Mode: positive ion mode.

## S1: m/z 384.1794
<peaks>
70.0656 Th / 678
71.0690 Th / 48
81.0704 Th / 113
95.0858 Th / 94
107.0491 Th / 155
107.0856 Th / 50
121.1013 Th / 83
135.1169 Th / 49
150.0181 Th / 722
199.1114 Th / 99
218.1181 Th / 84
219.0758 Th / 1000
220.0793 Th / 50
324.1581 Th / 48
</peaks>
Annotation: Fragments with one fitting formula: 121.1013 C9H13+, 107.0491 C7H7O+, 95.0858 C7H11+, 81.0704 C6H9+, 70.0656 C4H8N+. It comes off at 526 s.

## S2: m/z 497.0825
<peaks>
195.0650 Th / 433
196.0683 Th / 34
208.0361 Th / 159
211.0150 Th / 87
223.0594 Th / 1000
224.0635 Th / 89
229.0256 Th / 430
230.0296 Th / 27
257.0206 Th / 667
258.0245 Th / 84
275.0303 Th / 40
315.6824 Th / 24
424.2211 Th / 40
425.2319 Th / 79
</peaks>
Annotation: Best ion formula, uncertain: C22H22ClO11+. Class: Benzopyrans. Estimated probability 0.59. It comes off at 526 s.
Annotated peaks: 257.0206 = C11H10ClO5+; 229.0256 = C10H10ClO4+; 223.0594 = C11H11O5+; 211.0150 = C10H8ClO3+; 208.0361 = C10H8O5+•; 195.0650 = C10H11O4+
Possible structures for C22H21ClO11 [M+H]+ (probability): COc1c(O)cc2c(c1O)C(=O)OC(C)C2Oc1c(Cl)c2c(c(O)c1OC)C(=O)OC(C)C2O, p=0.48; something else, p=0.52

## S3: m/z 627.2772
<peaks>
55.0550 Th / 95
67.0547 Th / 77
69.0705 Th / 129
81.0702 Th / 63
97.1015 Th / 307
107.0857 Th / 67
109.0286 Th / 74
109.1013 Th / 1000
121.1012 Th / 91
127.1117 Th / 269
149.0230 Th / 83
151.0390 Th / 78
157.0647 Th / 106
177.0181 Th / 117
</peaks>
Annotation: Formula candidates: C34H43O11+ 0.64. The first would be C34H42O11 as [M+H]+. Under C34H43O11+: peaks explained: 177.0181 C9H5O4+, 157.0647 C11H9O+, 151.0390 C8H7O3+, 149.0230 C8H5O3+, 127.1117 C8H15O+, 121.1012 C9H13+, 109.1013 C8H13+, 109.0286 C6H5O2+, 107.0857 C8H11+, 97.1015 C7H13+, 81.0702 C6H9+, 69.0705 C5H9+, 67.0547 C5H7+, 55.0550 C4H7+. It comes off at 527 s.

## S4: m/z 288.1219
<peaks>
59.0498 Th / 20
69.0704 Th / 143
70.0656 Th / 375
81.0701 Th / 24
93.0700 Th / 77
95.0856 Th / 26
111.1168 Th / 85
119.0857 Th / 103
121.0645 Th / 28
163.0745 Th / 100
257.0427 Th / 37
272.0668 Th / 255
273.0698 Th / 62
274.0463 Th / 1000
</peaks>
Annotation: Best ion formula, uncertain: C16H18NO4+. It comes off at 529 s.

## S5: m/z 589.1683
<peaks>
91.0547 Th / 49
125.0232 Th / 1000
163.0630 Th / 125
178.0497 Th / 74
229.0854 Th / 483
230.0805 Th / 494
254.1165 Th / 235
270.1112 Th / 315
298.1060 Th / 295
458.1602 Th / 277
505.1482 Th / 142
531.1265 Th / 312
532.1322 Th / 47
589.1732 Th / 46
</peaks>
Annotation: Best ion formula, uncertain: C32H29O11+. This ion alone may not settle the call. Estimated probability 0.73. It comes off at 530 s.
Annotated peaks: 589.1732 = C32H29O11+ precursor; 531.1265 = C29H23O10+ loss of C3H6O; 505.1482 = C28H25O9+ loss of C4H4O2; 229.0854 = C14H13O3+; 125.0232 = C6H5O3+; 91.0547 = C7H7+

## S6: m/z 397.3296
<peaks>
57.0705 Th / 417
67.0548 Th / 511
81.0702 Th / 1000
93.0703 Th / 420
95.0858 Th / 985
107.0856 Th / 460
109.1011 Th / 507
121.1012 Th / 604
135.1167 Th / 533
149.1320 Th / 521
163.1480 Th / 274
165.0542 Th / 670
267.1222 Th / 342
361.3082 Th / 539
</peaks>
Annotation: Fragments with one fitting formula: 163.1480 C12H19+, 149.1320 C11H17+, 135.1167 C10H15+, 121.1012 C9H13+, 109.1011 C8H13+, 107.0856 C8H11+, 95.0858 C7H11+, 93.0703 C7H9+, 81.0702 C6H9+, 67.0548 C5H7+. It comes off at 531 s.

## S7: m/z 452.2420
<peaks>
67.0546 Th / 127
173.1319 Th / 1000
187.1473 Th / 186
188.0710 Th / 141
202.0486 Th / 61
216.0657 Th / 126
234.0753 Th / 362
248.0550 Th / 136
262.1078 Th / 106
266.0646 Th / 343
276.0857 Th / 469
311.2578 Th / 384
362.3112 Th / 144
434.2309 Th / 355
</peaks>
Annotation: Formula candidates: C19H38N3O7S+ 0.09. Fragments with one fitting formula: 173.1319 C13H17+, 67.0546 C5H7+. It comes off at 536 s.

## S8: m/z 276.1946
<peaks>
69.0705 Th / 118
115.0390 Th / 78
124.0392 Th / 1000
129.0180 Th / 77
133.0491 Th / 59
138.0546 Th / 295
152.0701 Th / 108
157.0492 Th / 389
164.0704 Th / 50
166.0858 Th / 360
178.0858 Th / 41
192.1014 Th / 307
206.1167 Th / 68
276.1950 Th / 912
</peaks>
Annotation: Likely formula C17H25NO2 ([M+H]+, ion C17H26NO2+). Estimated probability 0.89. It comes off at 537 s.
Annotated peaks: 276.1950 = C17H26NO2+ precursor; 206.1167 = C12H16NO2+ loss of C5H10; 192.1014 = C11H14NO2+ loss of C6H12; 178.0858 = C10H12NO2+ loss of C7H14; 166.0858 = C9H12NO2+; 164.0704 = C9H10NO2+; 152.0701 = C8H10NO2+; 138.0546 = C7H8NO2+; 124.0392 = C6H6NO2+; 69.0705 = C5H9+
Possible structures for C17H25NO2 [M+H]+ (probability): CCC1Oc2cc[nH]c(=O)c2C2C(C)CC(C)CC12C, p=0.20; CC1CC(C)C2c3c(ccn(O)c3=O)CC(C)C2(C)C1, p=0.09; something else, p=0.71

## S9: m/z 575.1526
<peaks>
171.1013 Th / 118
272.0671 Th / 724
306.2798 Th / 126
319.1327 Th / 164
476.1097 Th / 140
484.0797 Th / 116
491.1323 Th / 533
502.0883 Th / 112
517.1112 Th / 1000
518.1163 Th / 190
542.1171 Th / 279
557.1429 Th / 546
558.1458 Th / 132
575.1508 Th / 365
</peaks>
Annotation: Tentatively Aurasperone F, COc1cc(OC)c2c(O)c3c(=O)cc(C)oc3c(-c3c(O)cc4cc5c(c(O)c4c3OC)C(=O)CC(C)(O)O5)c2c1 or a related isomer (C31H26O11, [M+H]+). Class: Naphthopyrans. Estimated probability 0.51. It comes off at 538 s.
Annotated peaks: 575.1508 = C31H27O11+ precursor; 557.1429 = C31H25O10+ loss of H2O; 517.1112 = C28H21O10+ loss of C3H6O; 502.0883 = C27H18O10+•; 491.1323 = C27H23O9+ loss of C4H4O2; 484.0797 = C27H16O9+•; 476.1097 = C26H20O9+•; 319.1327 = C21H19O3+; 272.0671 = C15H12O5+•; 171.1013 = C9H15O3+
Possible structures for C31H26O11 [M+H]+ (probability): Aurasperone F, COc1cc(OC)c2c(O)c3c(=O)cc(C)oc3c(-c3c(O)cc4cc5c(c(O)c4c3OC)C(=O)CC(C)(O)O5)c2c1, p=0.05; Nigerasperone C, COc1cc(OC)c2c(O)c3c(c(-c4c(OC)c5c(O)c6c(O)cc(C)oc6cc5cc4=O)c2c1)OC(C)(O)CC3=O, p=0.04; COc1cc(OC)c2c(O)c3c(c(-c4c(O)cc5cc(O)c6c(=O)cc(C)oc6c5c4OC)c2c1)OC(C)(O)CC3=O, p=0.04; something else, p=0.87

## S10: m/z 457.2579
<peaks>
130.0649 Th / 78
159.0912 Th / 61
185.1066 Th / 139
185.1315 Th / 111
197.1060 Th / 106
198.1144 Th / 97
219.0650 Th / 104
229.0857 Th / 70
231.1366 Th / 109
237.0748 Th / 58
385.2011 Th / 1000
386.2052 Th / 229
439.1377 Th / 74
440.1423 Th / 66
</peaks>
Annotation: Best ion formula, uncertain: C28H33N4O2+. Estimated probability 0.59. It comes off at 541 s.
Annotated peaks: 385.2011 = C24H25N4O+ loss of C4H8O; 231.1366 = C13H17N3O+•; 185.1315 = C14H17+; 185.1066 = C12H13N2+; 159.0912 = C10H11N2+; 130.0649 = C9H8N+

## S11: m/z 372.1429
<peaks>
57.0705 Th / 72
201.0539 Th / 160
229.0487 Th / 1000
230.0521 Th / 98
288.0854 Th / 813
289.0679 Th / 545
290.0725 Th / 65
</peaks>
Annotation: Best ion formula, uncertain: C20H22NO6+. Estimated probability 0.61. It comes off at 549 s.
Annotated peaks: 288.0854 = C15H14NO5+ loss of C5H8O; 229.0487 = C13H9O4+; 201.0539 = C12H9O3+; 57.0705 = C4H9+

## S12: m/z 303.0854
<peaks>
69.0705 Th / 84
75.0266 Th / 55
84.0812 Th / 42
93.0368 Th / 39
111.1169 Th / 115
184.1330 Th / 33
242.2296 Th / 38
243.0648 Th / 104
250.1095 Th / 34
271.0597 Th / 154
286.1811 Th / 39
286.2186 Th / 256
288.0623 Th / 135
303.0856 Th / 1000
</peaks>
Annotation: Precursor loses CH4O to 271.0597, C2H4O2 to 243.0648. Fragments with one fitting formula: 84.0812 C5H10N+, 69.0705 C5H9+. It comes off at 551 s.

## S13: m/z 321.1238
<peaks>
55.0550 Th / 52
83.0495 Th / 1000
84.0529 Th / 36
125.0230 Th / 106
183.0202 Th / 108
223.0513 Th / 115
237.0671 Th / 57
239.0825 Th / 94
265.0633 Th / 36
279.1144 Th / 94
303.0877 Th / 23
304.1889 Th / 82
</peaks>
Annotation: Formula candidates: C17H22O4P+ 0.33; C18H22ClO3+ 0.10. Fragments with one fitting formula: 125.0230 C6H5O3+, 83.0495 C5H7O+. It comes off at 553 s.

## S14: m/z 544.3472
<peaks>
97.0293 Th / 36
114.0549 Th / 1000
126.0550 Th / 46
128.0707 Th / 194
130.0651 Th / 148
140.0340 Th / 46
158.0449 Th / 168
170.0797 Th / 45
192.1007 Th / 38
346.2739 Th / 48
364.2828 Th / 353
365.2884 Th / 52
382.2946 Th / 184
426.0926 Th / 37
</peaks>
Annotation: Likely formula C28H49NO9 ([M+H]+, ion C28H50NO9+). Class: Fatty Acyls. Estimated probability 0.90. It comes off at 553 s.
Annotated peaks: 382.2946 = C22H40NO4+; 346.2739 = C22H36NO2+; 158.0449 = C6H8NO4+; 140.0340 = C6H6NO3+; 130.0651 = C9H8N+; 128.0707 = C6H10NO2+; 126.0550 = C6H8NO2+; 114.0549 = C5H8NO2+

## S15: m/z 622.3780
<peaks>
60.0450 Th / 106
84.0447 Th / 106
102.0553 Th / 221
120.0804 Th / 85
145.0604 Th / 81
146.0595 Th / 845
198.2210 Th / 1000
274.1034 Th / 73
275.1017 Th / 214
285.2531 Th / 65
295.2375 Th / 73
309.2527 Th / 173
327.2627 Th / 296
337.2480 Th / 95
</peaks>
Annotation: Fragments with one fitting formula: 145.0604 C5H9N2O3+, 120.0804 C8H10N+, 102.0553 C4H8NO2+, 84.0447 C4H6NO+, 60.0450 C2H6NO+. It comes off at 554 s.

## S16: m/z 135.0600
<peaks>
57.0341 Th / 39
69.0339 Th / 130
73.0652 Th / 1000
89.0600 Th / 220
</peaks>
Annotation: Fragments with one fitting formula: 73.0652 C4H9O+. It comes off at 556 s.

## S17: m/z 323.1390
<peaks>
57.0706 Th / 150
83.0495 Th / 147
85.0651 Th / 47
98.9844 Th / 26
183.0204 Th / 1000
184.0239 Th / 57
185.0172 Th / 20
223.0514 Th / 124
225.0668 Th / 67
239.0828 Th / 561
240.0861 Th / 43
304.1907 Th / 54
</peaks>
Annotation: Formula candidates: C17H24O4P+ 0.22. Fragments with one fitting formula: 83.0495 C5H7O+. It comes off at 557 s.

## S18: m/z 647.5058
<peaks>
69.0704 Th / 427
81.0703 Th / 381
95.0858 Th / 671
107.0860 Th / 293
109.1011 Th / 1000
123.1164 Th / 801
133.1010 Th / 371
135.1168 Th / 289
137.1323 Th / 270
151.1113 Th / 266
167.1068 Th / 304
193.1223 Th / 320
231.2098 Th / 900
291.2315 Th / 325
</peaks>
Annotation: Formula candidates: C36H71O9+ 0.73. The first would be C36H70O9 as [M+H]+. Under C36H71O9+: main product ions: 291.2315 C19H31O2+, 231.2098 C17H27+, 193.1223 C12H17O2+, 167.1068 C10H15O2+, 151.1113 C10H15O+, 137.1323 C10H17+, 135.1168 C10H15+, 133.1010 C10H13+, 123.1164 C9H15+, 109.1011 C8H13+, 107.0860 C8H11+, 95.0858 C7H11+, 81.0703 C6H9+, 69.0704 C5H9+. It comes off at 557 s.

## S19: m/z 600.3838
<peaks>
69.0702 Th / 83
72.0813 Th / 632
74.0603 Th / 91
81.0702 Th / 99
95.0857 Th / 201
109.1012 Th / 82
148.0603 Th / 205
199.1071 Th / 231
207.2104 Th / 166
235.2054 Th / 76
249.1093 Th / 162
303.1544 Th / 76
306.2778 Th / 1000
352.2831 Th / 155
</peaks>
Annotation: Fragments with one fitting formula: 109.1012 C8H13+, 95.0857 C7H11+, 81.0702 C6H9+, 74.0603 C3H8NO+, 72.0813 C4H10N+, 69.0702 C5H9+. It comes off at 559 s.

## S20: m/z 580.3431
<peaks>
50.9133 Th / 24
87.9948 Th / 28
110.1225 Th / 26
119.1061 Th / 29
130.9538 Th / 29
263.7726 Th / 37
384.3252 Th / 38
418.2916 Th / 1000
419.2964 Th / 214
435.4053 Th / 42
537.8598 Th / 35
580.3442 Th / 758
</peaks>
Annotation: Likely Epicoccamide, CC(CCCCCCCCCCCCCCOC1OC(CO)C(O)C(O)C1O)C(O)=C1C(=O)C(C)N(C)C1=O or a close isomer (C29H51NO9, [M+Na]+). Class: Fatty Acyls. Estimated probability 0.72. It comes off at 563 s.
Annotated peaks: 580.3442 = C29H51NNaO9+ precursor; 418.2916 = C23H41NNaO4+
Possible structures for C29H51NO9 [M+Na]+ (probability): Epicoccamide, CC(CCCCCCCCCCCCCCOC1OC(CO)C(O)C(O)C1O)C(O)=C1C(=O)C(C)N(C)C1=O, p=0.72; something else, p=0.28

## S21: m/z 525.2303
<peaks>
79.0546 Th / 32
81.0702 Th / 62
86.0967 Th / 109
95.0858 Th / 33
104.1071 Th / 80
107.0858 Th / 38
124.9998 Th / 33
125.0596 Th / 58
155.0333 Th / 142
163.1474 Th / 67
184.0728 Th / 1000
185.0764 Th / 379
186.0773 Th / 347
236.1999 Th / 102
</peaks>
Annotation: Formula candidates: C23H39N2NaO8P+ 0.08. Fragments with one fitting formula: 163.1474 C12H19+, 125.0596 C7H9O2+, 104.1071 C5H14NO+, 86.0967 C5H12N+, 81.0702 C6H9+. It comes off at 564 s.

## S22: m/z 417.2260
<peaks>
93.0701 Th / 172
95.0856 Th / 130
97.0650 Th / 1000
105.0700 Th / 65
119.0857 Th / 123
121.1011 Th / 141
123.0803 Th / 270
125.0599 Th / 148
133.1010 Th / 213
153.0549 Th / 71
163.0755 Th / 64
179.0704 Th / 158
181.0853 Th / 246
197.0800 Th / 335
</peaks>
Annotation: Likely formula C24H32O6 ([M+H]+, ion C24H33O6+). Estimated probability 0.75. It comes off at 564 s.
Annotated peaks: 197.0800 = C10H13O4+; 181.0853 = C10H13O3+; 179.0704 = C10H11O3+; 163.0755 = C10H11O2+; 153.0549 = C8H9O3+; 133.1010 = C10H13+; 125.0599 = C7H9O2+; 123.0803 = C8H11O+; 121.1011 = C9H13+; 119.0857 = C9H11+; 105.0700 = C8H9+; 97.0650 = C6H9O+; 95.0856 = C7H11+; 93.0701 = C7H9+
Possible structures (probability): Verrucosidin, COc1c(C)c(C2(C)OC2C(C)=CC(C)=CC2(C)OC(C)C3(C)OC23)oc(=O)c1C as [M+H]+, p=0.14; Penicyrone B, COc1c(C)c(C(C)(O)C=C(C)C(O)C(C)=CC2(C)OC(C)C3(C)OC23)oc(=O)c1C as [M+H-H2O]+, p=0.12; COc1c(C)c(C(C)=CC2(C)OC2C(C)=CC2(C)OC(C)C3(C)OC23)oc(=O)c1C as [M+H]+ (in silico), p=0.04; Verrucosidinol, COc1c(C)c(C(C)(O)C(O)C(C)=CC(C)=CC2(C)OC(C)C3(C)OC23)oc(=O)c1C as [M+H-H2O]+, p=0.03; something else, p=0.67

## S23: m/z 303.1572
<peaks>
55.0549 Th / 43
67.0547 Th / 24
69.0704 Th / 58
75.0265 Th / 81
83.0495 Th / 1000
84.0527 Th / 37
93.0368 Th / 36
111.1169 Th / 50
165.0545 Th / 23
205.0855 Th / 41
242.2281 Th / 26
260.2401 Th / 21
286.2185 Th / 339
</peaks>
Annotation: Fragments with one fitting formula: 83.0495 C5H7O+, 69.0704 C5H9+. It comes off at 567 s.

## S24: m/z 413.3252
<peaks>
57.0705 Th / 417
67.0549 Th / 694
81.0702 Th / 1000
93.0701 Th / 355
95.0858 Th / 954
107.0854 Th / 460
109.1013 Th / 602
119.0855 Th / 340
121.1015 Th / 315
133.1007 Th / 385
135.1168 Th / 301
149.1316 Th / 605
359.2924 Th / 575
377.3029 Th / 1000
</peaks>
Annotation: Likely formula C24H44O5 ([M+H]+, ion C24H45O5+). Estimated probability 0.70. It comes off at 575 s.
Annotated peaks: 149.1316 = C11H17+; 135.1168 = C10H15+; 133.1007 = C10H13+; 121.1015 = C9H13+; 119.0855 = C9H11+; 109.1013 = C8H13+; 107.0854 = C8H11+; 95.0858 = C7H11+; 93.0701 = C7H9+; 81.0702 = C6H9+; 67.0549 = C5H7+; 57.0705 = C4H9+

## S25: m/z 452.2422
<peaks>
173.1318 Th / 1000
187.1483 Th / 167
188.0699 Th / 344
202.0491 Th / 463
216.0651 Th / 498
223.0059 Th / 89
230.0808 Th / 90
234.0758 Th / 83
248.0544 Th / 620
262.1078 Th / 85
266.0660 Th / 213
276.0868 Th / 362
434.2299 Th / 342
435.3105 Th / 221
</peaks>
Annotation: Best ion formula, uncertain: C27H34NO5+. This ion alone may not settle the call. Estimated probability 0.76. It comes off at 575 s.
Annotated peaks: 276.0868 = C14H14NO5+; 262.1078 = C14H16NO4+; 248.0544 = C12H10NO5+; 234.0758 = C12H12NO4+; 230.0808 = C13H12NO3+; 216.0651 = C12H10NO3+; 202.0491 = C11H8NO3+; 188.0699 = C11H10NO2+; 187.1483 = C14H19+; 173.1318 = C13H17+

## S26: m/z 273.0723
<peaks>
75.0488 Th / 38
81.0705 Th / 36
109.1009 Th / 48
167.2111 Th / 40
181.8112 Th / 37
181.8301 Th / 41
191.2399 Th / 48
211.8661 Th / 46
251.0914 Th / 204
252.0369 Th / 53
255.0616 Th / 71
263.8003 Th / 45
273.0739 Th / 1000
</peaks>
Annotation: Precursor loses H2O to 255.0616. It comes off at 575 s.

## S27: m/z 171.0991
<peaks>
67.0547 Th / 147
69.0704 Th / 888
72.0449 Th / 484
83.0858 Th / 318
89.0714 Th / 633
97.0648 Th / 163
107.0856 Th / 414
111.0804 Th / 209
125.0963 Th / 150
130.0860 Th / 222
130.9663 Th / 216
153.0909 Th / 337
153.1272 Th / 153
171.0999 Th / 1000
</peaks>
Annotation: Fragments with one fitting formula: 130.0860 C6H12NO2+, 97.0648 C6H9O+. It comes off at 586 s.

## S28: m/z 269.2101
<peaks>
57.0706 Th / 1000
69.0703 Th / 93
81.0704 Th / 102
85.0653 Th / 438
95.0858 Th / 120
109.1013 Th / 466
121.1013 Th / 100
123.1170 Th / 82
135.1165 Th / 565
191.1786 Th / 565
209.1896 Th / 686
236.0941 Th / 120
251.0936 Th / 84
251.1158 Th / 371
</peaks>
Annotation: Likely formula C16H28O3 ([M+H]+, ion C16H29O3+). Estimated probability 0.81. It comes off at 593 s.
Annotated peaks: 209.1896 = C14H25O+ loss of C2H4O2; 191.1786 = C14H23+ loss of C2H6O3; 135.1165 = C10H15+; 123.1170 = C9H15+; 121.1013 = C9H13+; 109.1013 = C8H13+; 95.0858 = C7H11+; 85.0653 = C5H9O+; 81.0704 = C6H9+; 69.0703 = C5H9+; 57.0706 = C4H9+

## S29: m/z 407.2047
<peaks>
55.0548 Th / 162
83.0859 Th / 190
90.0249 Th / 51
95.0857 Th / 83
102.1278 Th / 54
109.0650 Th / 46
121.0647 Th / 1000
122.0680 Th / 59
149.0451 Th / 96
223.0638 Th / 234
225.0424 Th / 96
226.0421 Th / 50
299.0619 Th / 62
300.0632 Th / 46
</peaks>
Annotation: Best ion formula, uncertain: C22H31O7+. Estimated probability 0.79. It comes off at 596 s.
Annotated peaks: 149.0451 = C5H9O5+; 121.0647 = C8H9O+; 109.0650 = C7H9O+; 95.0857 = C7H11+; 83.0859 = C6H11+; 55.0548 = C4H7+

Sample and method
The study covers: Bacteria, Fungi
Acquired on: Q Exactive Plus
Material: building material coupon swab
Setting: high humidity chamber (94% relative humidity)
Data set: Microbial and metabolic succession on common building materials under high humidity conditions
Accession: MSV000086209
